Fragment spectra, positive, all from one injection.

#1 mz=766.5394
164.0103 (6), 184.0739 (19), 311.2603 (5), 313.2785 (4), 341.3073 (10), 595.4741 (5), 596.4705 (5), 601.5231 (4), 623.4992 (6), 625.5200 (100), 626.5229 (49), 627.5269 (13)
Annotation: Composition C43H77NO8P+; not identified further. tR 9.6 min.

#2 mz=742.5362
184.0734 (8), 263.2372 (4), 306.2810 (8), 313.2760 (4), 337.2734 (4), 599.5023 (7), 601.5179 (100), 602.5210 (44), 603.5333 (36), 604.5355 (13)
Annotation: Composition C41H77NO8P+; not identified further. This scan alone may not settle the call. tR 9.6 min.

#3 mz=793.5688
175.1329 (8, C9H19O3+), 184.0739 (41, C5H15NO4P+), 195.0041 (100), 313.2768 (8), 385.2700 (5, C20H37N2O5+), 597.4883 (13), 598.4906 (6), 619.4742 (16, C34H68O7P+), 620.4748 (11), 651.5363 (82), 652.5415 (41), 653.5530 (21, C36H78O7P+), 654.5451 (7), 791.4839 (36)
Annotation: A weak lead: PS 35:1, C41H78NO10P, [M+NH4]+. This scan alone may not settle the call. tR 10.3 min.

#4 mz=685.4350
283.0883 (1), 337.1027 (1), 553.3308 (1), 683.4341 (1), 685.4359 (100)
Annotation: Composition C42H63NaO4P+; not identified further. Another ion of the same compound would help confirm this. tR 11.8 min.

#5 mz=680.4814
337.1034 (24), 365.1385 (73), 366.1383 (13, C22H23O3P+•), 439.2046 (15, C26H32O4P+), 495.2674 (81, C30H40O4P+), 496.2726 (29), 551.3292 (100, C34H48O4P+), 552.3325 (34), 553.3325 (7), 607.3932 (92, C38H56O4P+ (C4H11N lost)), 608.3951 (42), 663.4523 (63), 664.4573 (33), 665.4668 (8)
Annotation: Likely Tris(2,4-di-tert-butylphenyl)phosphate, CC(C)(C)c1ccc(OP(=O)(Oc2ccc(C(C)(C)C)cc2C(C)(C)C)Oc2ccc(C(C)(C)C)cc2C(C)(C)C)c(C(C)(C)C)c1 (C42H63O4P, [M+NH4]+). Class: Organic phosphoric acids and derivatives. This scan alone may not settle the call. tR 11.8 min.
Chance of each structure for C42H63O4P [M+NH4]+: 0.75 Tris(2,4-di-tert-butylphenyl)phosphate, CC(C)(C)c1ccc(OP(=O)(Oc2ccc(C(C)(C)C)cc2C(C)(C)C)Oc2ccc(C(C)(C)C)cc2C(C)(C)C)c(C(C)(C)C)c1; 0.25 not listed

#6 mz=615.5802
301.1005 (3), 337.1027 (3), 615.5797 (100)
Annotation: Tentative composition C38H76N2NaO2+. Another ion of the same compound would help confirm this. tR 11.9 min.

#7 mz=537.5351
281.2956 (15, C18H37N2+), 282.2794 (100, C18H36NO+), 283.2831 (18), 299.3062 (20, C18H39N2O+), 300.3080 (5)
Annotation: [M+H]+ of C34H68N2O2; a weak lead is N-[2-(hexadecanoylamino)ethyl]hexadecanamide, CCCCCCCCCCCCCCCC(=O)NCCNC(=O)CCCCCCCCCCCCCCC or something close to it. Class: Fatty Acyls. tR 12.0 min.
Chance of each structure for C34H68N2O2 [M+H]+: 0.68 N-[2-(hexadecanoylamino)ethyl]hexadecanamide, CCCCCCCCCCCCCCCC(=O)NCCNC(=O)CCCCCCCCCCCCCCC; 0.32 not listed

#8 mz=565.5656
281.2941 (12), 282.2799 (93, C18H36NO+), 283.2839 (16), 299.3055 (29), 300.3102 (8), 309.3284 (18, C20H41N2+), 310.3112 (100, C20H40NO+), 311.3162 (17), 327.3381 (25, C20H43N2O+), 328.3391 (5), 565.5671 (13, precursor)
Annotation: Tentative composition C36H73N2O2+. The call may need more than this one scan. tR 13.1 min.
Chance of each structure for C36H72N2O2 [M+H]+: 0.10 N-[2-(hexadecanoylamino)ethyl]octadecanamide, CCCCCCCCCCCCCCCCCC(=O)NCCNC(=O)CCCCCCCCCCCCCCC; 0.04 CCCCCCCCCCCCCCCC(=O)NCCN(CC)C(=O)CCCCCCCCCCCCCCC (in silico); 0.86 not listed

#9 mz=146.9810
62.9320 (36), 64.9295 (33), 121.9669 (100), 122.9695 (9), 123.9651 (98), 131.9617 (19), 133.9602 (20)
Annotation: Reads as inorganic or metal-containing ion. tR 13.2 min.

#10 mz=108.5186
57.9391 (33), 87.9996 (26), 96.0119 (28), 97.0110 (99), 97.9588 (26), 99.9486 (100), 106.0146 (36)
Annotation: Reads as inorganic or metal-containing ion. This scan alone may not settle the call. tR 13.2 min.

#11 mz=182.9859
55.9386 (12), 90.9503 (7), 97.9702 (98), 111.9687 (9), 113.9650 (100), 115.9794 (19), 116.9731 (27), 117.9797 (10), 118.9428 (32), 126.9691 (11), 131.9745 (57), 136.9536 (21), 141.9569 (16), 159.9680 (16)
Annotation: Reads as inorganic or metal-containing ion. tR 13.4 min.

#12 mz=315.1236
105.0345 (28, C7H5O+ benzoyl), 106.0392 (6), 149.0609 (100, C9H9O2+), 150.0635 (12)
Annotation: Likely Diethylene glycol dibenzoate, O=C(OCCOCCOC(=O)c1ccccc1)c1ccccc1 (C18H18O5, [M+H]+). tR 13.5 min.
Chance of each structure for C18H18O5 [M+H]+: 0.84 Diethylene glycol dibenzoate, O=C(OCCOCCOC(=O)c1ccccc1)c1ccccc1; 0.16 not listed

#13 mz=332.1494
105.0346 (19, C7H5O+), 149.0605 (100, C9H9O2+), 150.0638 (11)
Annotation: [M+NH4]+ of C18H18O5; probably Diethylene glycol dibenzoate, O=C(OCCOCCOC(=O)c1ccccc1)c1ccccc1 or a near isomer. Class: Benzene and substituted derivatives. tR 13.6 min.
Chance of each structure for C18H18O5 [M+NH4]+: 0.49 Diethylene glycol dibenzoate, O=C(OCCOCCOC(=O)c1ccccc1)c1ccccc1; 0.51 not listed

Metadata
Source given for the study: food metagenome
Mass spectrometer: maXis
Material: food
Method: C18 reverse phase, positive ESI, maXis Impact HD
Extract: ethanol-water
Dataset: GFOP - Food - Plate1-26;28
